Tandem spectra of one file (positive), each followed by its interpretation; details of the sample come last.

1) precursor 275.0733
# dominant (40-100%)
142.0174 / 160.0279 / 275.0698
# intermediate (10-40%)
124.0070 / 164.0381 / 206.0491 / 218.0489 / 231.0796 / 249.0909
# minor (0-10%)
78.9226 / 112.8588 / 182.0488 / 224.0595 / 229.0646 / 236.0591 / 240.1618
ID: Likely calcium adduct ion: CaC15H13N3+. Confidence 0.51. Retention 1.1 min.

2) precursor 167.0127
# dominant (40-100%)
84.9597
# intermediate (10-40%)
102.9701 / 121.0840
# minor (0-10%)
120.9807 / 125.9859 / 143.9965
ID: Likely inorganic or metal-containing ion. Confidence 0.80. Retention 0.7 min.

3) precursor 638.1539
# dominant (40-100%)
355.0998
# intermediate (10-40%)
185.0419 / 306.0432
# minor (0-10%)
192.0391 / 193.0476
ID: Ranked ion formulas (unconfirmed): C22H33NNaO19+ (70% of fragment height). Retention 0.6 min.

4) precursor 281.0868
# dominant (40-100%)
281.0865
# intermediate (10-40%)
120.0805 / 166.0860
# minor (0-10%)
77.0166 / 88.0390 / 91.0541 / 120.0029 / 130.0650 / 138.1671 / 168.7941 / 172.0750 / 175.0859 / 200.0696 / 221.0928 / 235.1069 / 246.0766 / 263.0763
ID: Mass differences fit H2O to 263.0763. Low-mass fragments fit 88.0390 C3H6NO2+. Ranked ion formulas (unconfirmed): C11H13N4O5+ (69% of fragment height). Retention 1.2 min.

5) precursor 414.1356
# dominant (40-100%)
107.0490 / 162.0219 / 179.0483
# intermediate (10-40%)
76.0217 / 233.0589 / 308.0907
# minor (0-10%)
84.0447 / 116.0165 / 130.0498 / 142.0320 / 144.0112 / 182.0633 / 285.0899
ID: Low-mass fragments fit 130.0498 C5H8NO3+, 107.0490 C7H7O+. Ranked ion formulas (unconfirmed): C22H24NO5S+ (98% of fragment height). Retention 1.6 min.

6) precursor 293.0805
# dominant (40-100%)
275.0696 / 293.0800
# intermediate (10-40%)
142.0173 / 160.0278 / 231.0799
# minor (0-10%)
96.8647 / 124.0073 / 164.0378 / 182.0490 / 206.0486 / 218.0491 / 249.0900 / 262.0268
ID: Likely calcium adduct ion: CaC12H17N2O4+. Confidence 0.71. Retention 1.1 min.

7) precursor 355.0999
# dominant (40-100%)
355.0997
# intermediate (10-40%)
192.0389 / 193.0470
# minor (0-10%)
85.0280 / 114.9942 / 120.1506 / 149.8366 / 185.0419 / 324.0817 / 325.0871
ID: Tentatively Leonuriside A, COc1cc(O)cc(OC)c1OC1OC(CO)C(O)C(O)C1O or a related isomer (C14H20O9, [M+Na]+). Confidence 0.52. Retention 0.7 min.
Candidates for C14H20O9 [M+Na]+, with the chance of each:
  Leonuriside A, COc1cc(O)cc(OC)c1OC1OC(CO)C(O)C(O)C1O, p=0.32
  Koaburaside, COc1cc(OC2OC(CO)C(O)C(O)C2O)cc(OC)c1O, p=0.16
  other, p=0.52
Peaks:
  355.0997: C14H20NaO9+ (precursor)
  324.0817: C13H17NaO8+•
  193.0470: C8H10NaO4+
  192.0389: C8H9NaO4+•
  185.0419: C6H10NaO5+
  85.0280: C4H5O2+

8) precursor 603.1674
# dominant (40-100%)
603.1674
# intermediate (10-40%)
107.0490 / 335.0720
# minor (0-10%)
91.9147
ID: The ion is C27H32NaO14+. Retention 1.4 min.

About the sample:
Source: Cucumis melo
Acquired on: Q Exactive
Preparation in this study: Radicles cut in three sections, extracted with 1 ml methanol, 2 h incubation, centrifuged. Q Exactive with Vanquish UHPLC, C18 Kinetex column, water/acetonitrile with 0.1% formic acid, positive mode data-dependent MS/MS.
Root section: inicio
Extract: methanol
Time: 5 days after seed treatment
Material: radicle section (root)
Treatment: Bacillus subtilis tasA mutant
Title: Roots metabolome analysis bacteria
Accession: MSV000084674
